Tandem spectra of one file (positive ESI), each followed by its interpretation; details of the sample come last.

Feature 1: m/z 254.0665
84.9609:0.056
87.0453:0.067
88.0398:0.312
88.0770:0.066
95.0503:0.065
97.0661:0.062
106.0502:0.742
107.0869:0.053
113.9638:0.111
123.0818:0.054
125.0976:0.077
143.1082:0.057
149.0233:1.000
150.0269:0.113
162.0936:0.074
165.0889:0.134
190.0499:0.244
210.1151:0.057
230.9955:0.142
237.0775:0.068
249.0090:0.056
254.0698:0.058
Neutral losses: CH2O2 + H2O to 190.0499. Fragments with one fitting formula: 106.0502 C3H8NO3+, 88.0398 C3H6NO2+. Ranked ion formulas (unconfirmed): C11H12NO6+ (40% of fragment height). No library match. RT 41 s.

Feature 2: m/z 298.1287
81.0708:0.022
87.0451:0.053 (C4H7O2+)
88.0767:0.029
99.0451:0.031
106.0872:0.026
114.0927:0.065
116.0720:0.059
132.1020:1.000 (C6H14NO2+)
133.1066:0.068
149.0251:0.068
150.1135:0.051 (C6H16NO3+)
178.0880:0.026
187.0292:0.031
193.0497:0.191 (C10H9O4+)
194.0548:0.025
203.0247:0.070
205.0402:0.030
215.0025:0.031
254.9746:0.026
257.0150:0.022
275.0237:0.023
281.1416:0.024
Likely formula C14H19NO6 ([M+H]+, ion C14H20NO6+). This scan alone may not settle the call. Estimated probability 0.84. RT 53 s.
Ranked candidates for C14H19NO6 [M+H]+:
O=C(O)C(Cc1ccccc1)NCC1(O)OCC(O)C1O 0.19
O=C(O)C(Cc1ccccc1)NCC(=O)C(O)C(O)CO 0.16
none of these 0.65

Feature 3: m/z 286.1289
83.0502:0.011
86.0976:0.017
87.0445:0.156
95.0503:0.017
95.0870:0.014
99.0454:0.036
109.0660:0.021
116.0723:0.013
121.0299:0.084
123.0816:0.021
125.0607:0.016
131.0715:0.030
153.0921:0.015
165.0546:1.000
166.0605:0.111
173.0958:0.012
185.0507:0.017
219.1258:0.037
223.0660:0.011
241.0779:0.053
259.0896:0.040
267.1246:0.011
Fragments with one fitting formula: 87.0445 C4H7O2+. Ranked ion formulas (unconfirmed): C13H20NO6+ (44% of fragment height). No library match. RT 78 s.

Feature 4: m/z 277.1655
91.0553:0.032
95.0869:0.037
99.0456:0.079
101.0611:0.033
109.0660:0.034
111.0815:0.039
114.1028:0.341 (C5H12N3+)
115.0883:0.077
121.0299:0.082
123.0457:0.064
131.1303:0.045
147.0440:1.000 (C9H7O2+)
148.0475:0.110
149.0236:0.182
149.0976:0.066
183.1036:0.037
207.1412:0.112
217.1368:0.064
218.1183:0.109 (C13H16NO2+)
225.1509:0.032
260.1391:0.152 (C14H18N3O2+)
277.1655:0.925 (C14H21N4O2+ precursor)
[M+H]+ of C14H20N4O2; probably Coumaroyl agmatine, NC(N)=NCCCCNC(=O)C=Cc1ccc(O)cc1 or a near isomer. This scan alone may not settle the call. Estimated probability 0.84. RT 89 s.
Ranked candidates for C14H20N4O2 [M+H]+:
Coumaroyl agmatine, NC(N)=NCCCCNC(=O)C=Cc1ccc(O)cc1 0.43
none of these 0.57

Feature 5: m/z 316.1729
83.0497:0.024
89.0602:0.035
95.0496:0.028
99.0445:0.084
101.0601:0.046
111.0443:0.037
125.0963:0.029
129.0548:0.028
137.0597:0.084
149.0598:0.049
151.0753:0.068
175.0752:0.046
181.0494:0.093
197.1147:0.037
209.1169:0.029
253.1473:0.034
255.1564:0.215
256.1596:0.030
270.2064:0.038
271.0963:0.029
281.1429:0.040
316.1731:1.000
Fragments with one fitting formula: 111.0443 C6H7O2+, 101.0601 C5H9O2+, 99.0445 C5H7O2+, 95.0496 C6H7O+, 89.0602 C4H9O2+, 83.0497 C5H7O+. Often a marker: 89.0602 (polyethylene glycol unit); isomers are possible. Formula: undetermined. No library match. RT 158 s.

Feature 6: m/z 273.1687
83.0497:0.105 (C5H7O+)
101.0601:0.348 (C5H9O2+)
105.0339:0.068 (C7H5O+)
107.0495:0.319 (C7H7O+)
107.0858:0.066 (C8H11+)
111.0443:0.743 (C6H7O2+)
129.0547:0.875 (C6H9O3+)
130.0580:0.067
147.0651:0.456 (C6H11O4+)
168.1382:0.459
169.1420:0.057
183.1015:0.682 (C10H15O3+)
184.1048:0.096
186.1488:0.075
194.1538:0.133
201.1119:0.261 (C10H17O4+)
233.0782:0.420
237.1596:1.000
238.1631:0.190
255.1712:0.372
256.1749:0.067
273.1681:0.262 (C14H25O5+ precursor)
Best ion formula, uncertain: C14H25O5+. Estimated probability 0.75. RT 179 s.

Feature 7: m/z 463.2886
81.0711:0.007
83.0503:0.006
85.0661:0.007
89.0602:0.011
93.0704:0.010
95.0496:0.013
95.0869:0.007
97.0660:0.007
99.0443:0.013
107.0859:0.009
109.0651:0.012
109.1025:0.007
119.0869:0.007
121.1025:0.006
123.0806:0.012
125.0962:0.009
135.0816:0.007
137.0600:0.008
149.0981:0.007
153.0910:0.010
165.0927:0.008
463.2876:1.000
Best ion formula, uncertain: C21H44NaO9+. This ion alone may not settle the call. RT 183 s.

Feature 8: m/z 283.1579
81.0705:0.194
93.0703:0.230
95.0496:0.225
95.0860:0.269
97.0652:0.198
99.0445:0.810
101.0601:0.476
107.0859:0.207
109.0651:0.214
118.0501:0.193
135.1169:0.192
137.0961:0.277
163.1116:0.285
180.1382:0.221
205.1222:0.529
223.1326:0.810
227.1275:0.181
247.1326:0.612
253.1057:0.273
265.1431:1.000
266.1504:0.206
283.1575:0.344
Fragments with one fitting formula: 135.1169 C10H15+, 109.0651 C7H9O+, 107.0859 C8H11+, 97.0652 C6H9O+, 95.0860 C7H11+, 95.0496 C6H7O+, 93.0703 C7H9+, 81.0705 C6H9+. Formula: undetermined. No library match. RT 184 s.

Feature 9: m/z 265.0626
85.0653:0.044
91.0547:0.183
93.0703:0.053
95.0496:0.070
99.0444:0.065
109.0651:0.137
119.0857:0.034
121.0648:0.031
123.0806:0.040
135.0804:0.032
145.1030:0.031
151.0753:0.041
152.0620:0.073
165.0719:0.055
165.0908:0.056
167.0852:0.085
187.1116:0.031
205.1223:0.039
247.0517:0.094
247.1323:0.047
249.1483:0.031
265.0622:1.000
Neutral losses: H2O to 247.0517. Ranked ion formulas (unconfirmed): C14H14ClO3+ (79% of fragment height); C13H14O4P+ (79% of fragment height). If C14H14ClO3+: peaks explained: 247.0517 C14H12ClO2+, 167.0852 C13H11+, 165.0908 C10H13O2+, 151.0753 C9H11O2+, 121.0648 C8H9O+, 119.0857 C9H11+, 109.0651 C7H9O+, 99.0444 C5H7O2+, 95.0496 C6H7O+, 93.0703 C7H9+, 91.0547 C7H7+, 85.0653 C5H9O+. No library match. RT 191 s.

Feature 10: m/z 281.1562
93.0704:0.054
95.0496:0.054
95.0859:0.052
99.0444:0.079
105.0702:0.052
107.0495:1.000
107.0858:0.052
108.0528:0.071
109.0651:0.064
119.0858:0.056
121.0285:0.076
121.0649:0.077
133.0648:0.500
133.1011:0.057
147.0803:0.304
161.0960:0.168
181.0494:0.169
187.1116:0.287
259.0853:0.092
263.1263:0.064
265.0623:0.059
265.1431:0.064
Fragments with one fitting formula: 133.1011 C10H13+, 119.0858 C9H11+, 109.0651 C7H9O+, 107.0858 C8H11+, 107.0495 C7H7O+, 105.0702 C8H9+, 99.0444 C5H7O2+, 95.0859 C7H11+, 95.0496 C6H7O+, 93.0704 C7H9+. Ranked ion formulas (unconfirmed): C16H25O2S+ (76% of fragment height). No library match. RT 193 s.

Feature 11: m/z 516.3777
75.0447:0.472 (C3H7O2+)
86.0970:0.145
87.0446:0.222 (C4H7O2+)
89.0602:0.566 (C4H9O2+)
95.0496:0.164 (C6H7O+)
97.0653:0.191 (C6H9O+)
99.0446:0.144 (C5H7O2+)
99.0809:0.191 (C6H11O+)
101.0602:0.128 (C5H9O2+)
103.0757:0.173 (C5H11O2+)
109.0651:0.151 (C7H9O+)
113.0600:0.269 (C6H9O2+)
115.0756:0.569 (C6H11O2+)
117.0913:0.380 (C6H13O2+)
123.0806:0.146
125.0963:0.141
133.0860:1.000 (C6H13O3+)
173.1173:0.395 (C9H17O3+)
191.1277:0.431 (C9H19O4+)
249.1694:0.180 (C12H25O5+)
447.3438:0.124
499.3492:0.155 (C24H51O10+)
Likely formula C24H50O10 ([M+NH4]+, ion C24H54NO10+). Estimated probability 0.89. RT 203 s.

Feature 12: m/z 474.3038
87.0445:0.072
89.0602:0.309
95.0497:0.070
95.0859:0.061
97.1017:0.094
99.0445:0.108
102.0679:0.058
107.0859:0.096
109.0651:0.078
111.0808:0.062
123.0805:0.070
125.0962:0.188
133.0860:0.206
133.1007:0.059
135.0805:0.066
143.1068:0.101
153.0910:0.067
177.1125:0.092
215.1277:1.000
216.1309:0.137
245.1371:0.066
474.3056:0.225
Fragments with one fitting formula: 133.1007 C10H13+, 111.0808 C7H11O+, 109.0651 C7H9O+, 107.0859 C8H11+, 99.0445 C5H7O2+, 97.1017 C7H13+, 95.0859 C7H11+, 95.0497 C6H7O+, 89.0602 C4H9O2+, 87.0445 C4H7O2+. Often a marker: 89.0602 (polyethylene glycol unit); isomers are possible. Ranked ion formulas (unconfirmed): C24H44NO8+ (91% of fragment height). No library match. RT 205 s.

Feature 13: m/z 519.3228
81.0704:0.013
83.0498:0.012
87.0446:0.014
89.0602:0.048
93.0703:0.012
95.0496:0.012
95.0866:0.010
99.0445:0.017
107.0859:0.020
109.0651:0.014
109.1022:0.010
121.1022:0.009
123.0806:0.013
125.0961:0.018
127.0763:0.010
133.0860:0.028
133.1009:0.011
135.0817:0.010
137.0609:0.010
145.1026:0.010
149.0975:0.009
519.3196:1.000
Fragments with one fitting formula: 133.1009 C10H13+, 127.0763 C7H11O2+, 121.1022 C9H13+, 109.0651 C7H9O+, 107.0859 C8H11+, 99.0445 C5H7O2+, 95.0496 C6H7O+, 93.0703 C7H9+, 89.0602 C4H9O2+, 87.0446 C4H7O2+, 83.0498 C5H7O+, 81.0704 C6H9+. Often a marker: 89.0602 (polyethylene glycol unit); isomers are possible. Formula: undetermined. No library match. RT 205 s.

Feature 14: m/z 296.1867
81.0705:0.045 (C6H9+)
93.0703:0.058 (C7H9+)
95.0859:0.065 (C7H11+)
105.0702:0.077 (C8H9+)
107.0494:0.489 (C7H7O+)
107.0858:0.051 (C8H11+)
109.0651:0.046 (C7H9O+)
111.0807:0.040
121.1013:0.057 (C9H13+)
123.0806:0.081
125.0598:0.080 (C7H9O2+)
127.1118:0.063 (C8H15O+)
133.0648:1.000 (C9H9O+)
133.1008:0.041 (C10H13+)
134.0682:0.063
153.0908:0.041 (C9H13O2+)
163.1118:0.047 (C11H15O+)
175.1481:0.096 (C13H19+)
177.0909:0.057 (C11H13O2+)
191.1066:0.111 (C12H15O2+)
209.1171:0.244 (C12H17O3+)
210.1203:0.073
Best ion formula, uncertain: C16H26NO4+. Estimated probability 0.77. RT 206 s.

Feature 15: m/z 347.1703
83.0496:0.037
99.0444:0.030
101.0600:0.142 (C5H9O2+)
107.0858:0.029
111.0443:0.293 (C6H7O2+)
112.0474:0.025
123.0806:0.029
125.0962:0.074
127.1118:0.029
129.0547:0.399 (C6H9O3+)
130.0578:0.027
143.0701:0.025
147.0651:0.224 (C6H11O4+)
155.1065:0.038
183.1015:0.283 (C10H15O3+)
184.1049:0.033
201.1120:1.000 (C10H17O4+)
202.1153:0.146
275.2003:0.025
293.2106:0.037
311.2206:0.051
312.2241:0.025
Likely formula C16H26O8 ([M+H]+, ion C16H27O8+). Estimated probability 0.88. RT 207 s.
Ranked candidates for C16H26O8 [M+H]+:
6-[4-(5-carboxypentanoyloxy)butoxy]-6-oxohexanoic acid, O=C(O)CCCCC(=O)OCCCCOC(=O)CCCCC(=O)O 0.46
6-[3-(5-carboxypentanoyloxy)butoxy]-6-oxohexanoic acid, CC(CCOC(=O)CCCCC(=O)O)OC(=O)CCCCC(=O)O 0.15
CC(COC(=O)CCCCC(=O)O)COC(=O)CCCCC(=O)O 0.05
none of these 0.34

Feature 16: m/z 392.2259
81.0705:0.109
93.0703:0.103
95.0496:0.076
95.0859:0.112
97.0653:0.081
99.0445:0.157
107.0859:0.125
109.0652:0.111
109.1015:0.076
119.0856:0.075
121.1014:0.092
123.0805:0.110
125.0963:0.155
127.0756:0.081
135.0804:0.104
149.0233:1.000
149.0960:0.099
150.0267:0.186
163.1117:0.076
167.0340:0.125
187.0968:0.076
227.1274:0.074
Fragments with one fitting formula: 127.0756 C7H11O2+, 121.1014 C9H13+, 119.0856 C9H11+, 109.1015 C8H13+, 109.0652 C7H9O+, 107.0859 C8H11+, 99.0445 C5H7O2+, 97.0653 C6H9O+, 95.0859 C7H11+, 95.0496 C6H7O+, 93.0703 C7H9+, 81.0705 C6H9+. Formula: undetermined. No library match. RT 209 s.

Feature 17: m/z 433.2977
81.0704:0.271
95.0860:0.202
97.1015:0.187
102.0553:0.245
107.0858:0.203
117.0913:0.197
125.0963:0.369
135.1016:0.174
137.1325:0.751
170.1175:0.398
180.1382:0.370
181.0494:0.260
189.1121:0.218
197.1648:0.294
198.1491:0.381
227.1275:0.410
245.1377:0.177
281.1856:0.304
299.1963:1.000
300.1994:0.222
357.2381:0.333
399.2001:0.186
Fragments with one fitting formula: 137.1325 C10H17+, 135.1016 C6H15O3+, 117.0913 C6H13O2+, 107.0858 C8H11+, 102.0553 C4H8NO2+, 97.1015 C7H13+, 95.0860 C7H11+, 81.0704 C6H9+. Formula: undetermined. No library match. RT 217 s.

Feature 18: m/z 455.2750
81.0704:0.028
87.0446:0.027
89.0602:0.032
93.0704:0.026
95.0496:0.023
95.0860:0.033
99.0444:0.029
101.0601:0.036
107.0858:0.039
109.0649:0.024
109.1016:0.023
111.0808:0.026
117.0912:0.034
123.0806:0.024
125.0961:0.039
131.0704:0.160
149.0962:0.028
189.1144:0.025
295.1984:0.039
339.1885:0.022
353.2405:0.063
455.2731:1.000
Fragments with one fitting formula: 117.0912 C6H13O2+, 111.0808 C7H11O+, 109.1016 C8H13+, 107.0858 C8H11+, 101.0601 C5H9O2+, 99.0444 C5H7O2+, 95.0860 C7H11+, 95.0496 C6H7O+, 93.0704 C7H9+, 89.0602 C4H9O2+, 87.0446 C4H7O2+, 81.0704 C6H9+. Often a marker: 89.0602 (polyethylene glycol unit); isomers are possible. Ranked ion formulas (unconfirmed): C23H39N2O7+ (100% of fragment height). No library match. RT 221 s.

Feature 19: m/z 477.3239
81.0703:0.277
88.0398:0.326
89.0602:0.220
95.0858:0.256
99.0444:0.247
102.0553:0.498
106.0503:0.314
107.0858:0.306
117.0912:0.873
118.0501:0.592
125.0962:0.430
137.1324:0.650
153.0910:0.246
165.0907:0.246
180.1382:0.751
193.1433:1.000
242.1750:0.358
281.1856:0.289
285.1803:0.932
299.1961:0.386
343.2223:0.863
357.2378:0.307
Fragments with one fitting formula: 137.1324 C10H17+, 118.0501 C4H8NO3+, 117.0912 C6H13O2+, 107.0858 C8H11+, 106.0503 C3H8NO3+, 102.0553 C4H8NO2+, 99.0444 C5H7O2+, 95.0858 C7H11+, 89.0602 C4H9O2+, 88.0398 C3H6NO2+, 81.0703 C6H9+. Often a marker: 89.0602 (polyethylene glycol unit); isomers are possible. Formula: undetermined. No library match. RT 222 s.

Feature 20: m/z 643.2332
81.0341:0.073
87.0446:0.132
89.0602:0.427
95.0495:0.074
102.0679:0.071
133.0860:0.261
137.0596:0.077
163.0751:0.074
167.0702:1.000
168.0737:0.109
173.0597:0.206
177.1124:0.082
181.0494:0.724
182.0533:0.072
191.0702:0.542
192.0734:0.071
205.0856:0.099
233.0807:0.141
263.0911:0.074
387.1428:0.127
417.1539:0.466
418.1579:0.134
Fragments with one fitting formula: 95.0495 C6H7O+, 89.0602 C4H9O2+, 87.0446 C4H7O2+, 81.0341 C5H5O+. Often a marker: 89.0602 (polyethylene glycol unit); isomers are possible. Ranked ion formulas (unconfirmed): C40H35O8+ (93% of fragment height). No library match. RT 222 s.

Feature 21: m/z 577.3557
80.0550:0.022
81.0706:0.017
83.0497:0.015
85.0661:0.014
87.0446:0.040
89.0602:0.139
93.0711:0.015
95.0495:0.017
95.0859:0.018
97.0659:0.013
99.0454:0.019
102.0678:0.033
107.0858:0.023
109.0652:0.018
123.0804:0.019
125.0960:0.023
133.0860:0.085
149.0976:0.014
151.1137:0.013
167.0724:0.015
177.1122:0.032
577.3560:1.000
Best ion formula, uncertain: C40H46N2Na+. This ion alone may not settle the call. RT 223 s.

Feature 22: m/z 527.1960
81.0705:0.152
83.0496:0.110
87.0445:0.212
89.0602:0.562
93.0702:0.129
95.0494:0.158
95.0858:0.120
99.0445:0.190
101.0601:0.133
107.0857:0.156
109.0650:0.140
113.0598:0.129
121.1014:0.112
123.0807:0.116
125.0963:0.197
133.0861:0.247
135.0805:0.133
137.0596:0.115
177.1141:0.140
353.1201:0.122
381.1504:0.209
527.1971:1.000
Fragments with one fitting formula: 133.0861 C6H13O3+, 121.1014 C9H13+, 109.0650 C7H9O+, 107.0857 C8H11+, 101.0601 C5H9O2+, 99.0445 C5H7O2+, 95.0858 C7H11+, 95.0494 C6H7O+, 93.0702 C7H9+, 89.0602 C4H9O2+, 87.0445 C4H7O2+, 83.0496 C5H7O+, 81.0705 C6H9+. Often a marker: 133.0861 (polyethylene glycol unit), 89.0602 (polyethylene glycol unit); isomers are possible. Formula: undetermined. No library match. RT 225 s.

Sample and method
Listed for the study as a whole: Homo sapiens, environmental samples
MS platform: Orbitrap (Q-Exactive)
Study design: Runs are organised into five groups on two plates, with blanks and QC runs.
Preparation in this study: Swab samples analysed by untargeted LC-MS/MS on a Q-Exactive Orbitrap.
Material: swab
